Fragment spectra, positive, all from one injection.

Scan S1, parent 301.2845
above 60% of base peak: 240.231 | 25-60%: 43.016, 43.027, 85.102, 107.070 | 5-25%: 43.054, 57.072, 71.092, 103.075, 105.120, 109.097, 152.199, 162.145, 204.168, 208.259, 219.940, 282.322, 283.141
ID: C17H37N2O2+; most likely C17H36N2O2 as [M+H]+. No structure assigned. RT 0.8 min.
Peaks:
  43.054 C3H7+
  85.102 C6H13+
  103.075 C5H11O2+
  240.231 C15H30NO+ loss of C2H7NO
Chance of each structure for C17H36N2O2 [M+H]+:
  lauramidopropyl dimethylamine oxide, CCCCCCCCCCCC(=O)NCCC[N+](C)(C)[O-]: 39%
  not listed: 61%

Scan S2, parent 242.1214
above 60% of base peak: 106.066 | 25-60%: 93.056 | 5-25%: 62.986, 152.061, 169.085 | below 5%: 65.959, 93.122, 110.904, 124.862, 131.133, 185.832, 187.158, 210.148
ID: C12H20NO2S+; most likely C12H19NO2S as [M+H]+. No structure assigned. RT 0.9 min.
Peaks:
  106.066 C7H8N+

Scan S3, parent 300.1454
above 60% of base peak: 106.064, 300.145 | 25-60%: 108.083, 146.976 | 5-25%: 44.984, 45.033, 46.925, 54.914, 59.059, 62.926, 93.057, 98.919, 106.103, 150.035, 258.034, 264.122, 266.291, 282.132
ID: Tentative composition C14H22NO6+. This spectrum alone may not be enough to confirm it. RT 1.1 min.

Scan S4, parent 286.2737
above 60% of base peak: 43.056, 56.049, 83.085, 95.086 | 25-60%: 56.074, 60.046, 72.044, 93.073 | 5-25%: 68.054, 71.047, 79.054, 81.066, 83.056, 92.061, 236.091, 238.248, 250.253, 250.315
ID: C17H36NO2+; most likely C17H35NO2 as [M+H]+. No structure assigned. RT 1.1 min.
Peaks:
  56.049 C3H6N+
  72.044 C3H6NO+
  79.054 C6H7+
  83.085 C6H11+
  95.086 C7H11+
  250.253 C17H32N+ loss of 2 H2O

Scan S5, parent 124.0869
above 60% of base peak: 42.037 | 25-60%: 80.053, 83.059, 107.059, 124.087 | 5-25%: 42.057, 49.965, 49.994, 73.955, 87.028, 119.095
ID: Ion formula C6H10N3+; adduct and structure open. A better scan would help confirm this. Much of the strong signal is not assigned to this ion. RT 1.1 min.

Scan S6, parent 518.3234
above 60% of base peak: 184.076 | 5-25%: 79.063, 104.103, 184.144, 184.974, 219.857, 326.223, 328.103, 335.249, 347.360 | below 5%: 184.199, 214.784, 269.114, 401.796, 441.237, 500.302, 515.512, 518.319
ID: Tentatively the lipid LPC 18:3 (C26H48NO7P, [M+H]+). RT 1.1 min.
Peaks:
  184.076 C12H10NO+
  269.114 C10H22O6P+
  518.319 precursor

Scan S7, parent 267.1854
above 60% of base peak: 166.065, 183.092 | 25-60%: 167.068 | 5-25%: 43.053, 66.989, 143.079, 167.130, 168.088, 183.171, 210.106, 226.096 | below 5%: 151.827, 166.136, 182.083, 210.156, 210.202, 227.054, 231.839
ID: Tentative formulas, best first: C18H23N2+ (42% of fragment height). Top candidate: [M+H]+ of C18H22N2. Under C18H23N2+: main product ions: 183.092 C12H11N2+, 166.065 C12H8N+, 43.053 C3H7+. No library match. RT 1.1 min.

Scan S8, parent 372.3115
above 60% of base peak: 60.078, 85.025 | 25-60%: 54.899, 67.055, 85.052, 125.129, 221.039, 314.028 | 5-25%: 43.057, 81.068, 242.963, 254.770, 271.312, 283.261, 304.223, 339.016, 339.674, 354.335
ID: Tentative composition C21H42NO4+. Much of the strong signal is not assigned to this ion. RT 1.1 min.

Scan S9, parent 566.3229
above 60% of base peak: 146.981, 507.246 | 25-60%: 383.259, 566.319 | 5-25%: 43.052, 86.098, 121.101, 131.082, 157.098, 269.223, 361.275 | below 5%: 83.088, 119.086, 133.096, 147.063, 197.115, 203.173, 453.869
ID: Ion formula C28H50NNaO7P+; adduct and structure open. Class: Glycerophospholipids. RT 1.2 min.
Peaks:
  119.086 C9H11+
  121.101 C9H13+
  361.275 C23H37O3+
  383.259 C25H35O3+
  507.246 C25H41NaO7P+ loss of C3H9N
  566.319 precursor

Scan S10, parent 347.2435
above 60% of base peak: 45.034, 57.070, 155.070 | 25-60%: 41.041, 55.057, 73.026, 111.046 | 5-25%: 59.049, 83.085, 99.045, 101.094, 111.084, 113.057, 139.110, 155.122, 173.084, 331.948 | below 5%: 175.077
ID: Tentatively bis(2-butoxyethyl) hexanedioate, CCCCOCCOC(=O)CCCCC(=O)OCCOCCCC (C18H34O6, [M+H]+). A better scan would help confirm this. RT 1.2 min.
Peaks:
  45.034 C2H5O+
  57.070 C4H9+
  59.049 C3H7O+
  83.085 C6H11+
  99.045 C5H7O2+
  155.070 C8H11O3+
Chance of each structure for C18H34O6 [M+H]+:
  bis(2-butoxyethyl) hexanedioate, CCCCOCCOC(=O)CCCCC(=O)OCCOCCCC: 50%
  bis(2-butan-2-yloxyethyl) hexanedioate, CCC(C)OCCOC(=O)CCCCC(=O)OCCOC(C)CC: 3%
  6-O-[2-(2-butoxyethoxy)ethyl] 1-O-butyl hexanedioate, CCCCOCCOCCOC(=O)CCCCC(=O)OCCCC: 3%
  not listed: 44%

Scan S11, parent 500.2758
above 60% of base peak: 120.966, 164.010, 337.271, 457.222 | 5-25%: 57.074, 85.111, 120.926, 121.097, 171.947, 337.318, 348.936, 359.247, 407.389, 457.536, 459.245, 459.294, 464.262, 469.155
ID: Tentatively the lipid LPE 18:2 (C23H44NO7P, [M+Na]+). RT 1.3 min.
Peaks:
  337.271 C19H38NaO3+

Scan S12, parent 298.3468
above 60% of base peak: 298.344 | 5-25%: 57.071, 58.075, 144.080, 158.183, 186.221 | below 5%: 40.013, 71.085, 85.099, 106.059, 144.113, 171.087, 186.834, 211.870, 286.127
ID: By mass alone: 71.085 C5H11+. Formula: undetermined. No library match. RT 1.3 min.

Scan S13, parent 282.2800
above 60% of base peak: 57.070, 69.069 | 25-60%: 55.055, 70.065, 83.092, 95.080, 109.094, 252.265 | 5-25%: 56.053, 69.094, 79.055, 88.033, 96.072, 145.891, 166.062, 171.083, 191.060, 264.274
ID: C18H36NO+; most likely C18H35NO as [M+H]+. No structure assigned. RT 1.3 min.

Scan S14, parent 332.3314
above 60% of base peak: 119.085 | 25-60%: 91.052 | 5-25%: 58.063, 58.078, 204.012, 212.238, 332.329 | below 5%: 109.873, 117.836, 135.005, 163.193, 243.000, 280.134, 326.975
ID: Tentative composition C23H42N+. A better scan would help confirm this. RT 1.4 min.
Peaks:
  119.085 C9H11+
  212.238 C14H30N+
  332.329 precursor

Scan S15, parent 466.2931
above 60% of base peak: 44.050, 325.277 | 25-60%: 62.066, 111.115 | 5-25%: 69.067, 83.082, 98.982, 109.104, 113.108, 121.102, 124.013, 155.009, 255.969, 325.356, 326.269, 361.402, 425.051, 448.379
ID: Tentative composition C22H45NO7P+. RT 1.4 min.

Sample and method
Organism: Canis lupus familiaris
Method: LC-QTOF CSH column, positive mode, MS/MS
Material: duodenum contents (pooled)
Data set: Metabolomics Workbench ST000328 - GNPS - Primary metabolites at different points along dog gastrointestinal tract (CSH chromatography)
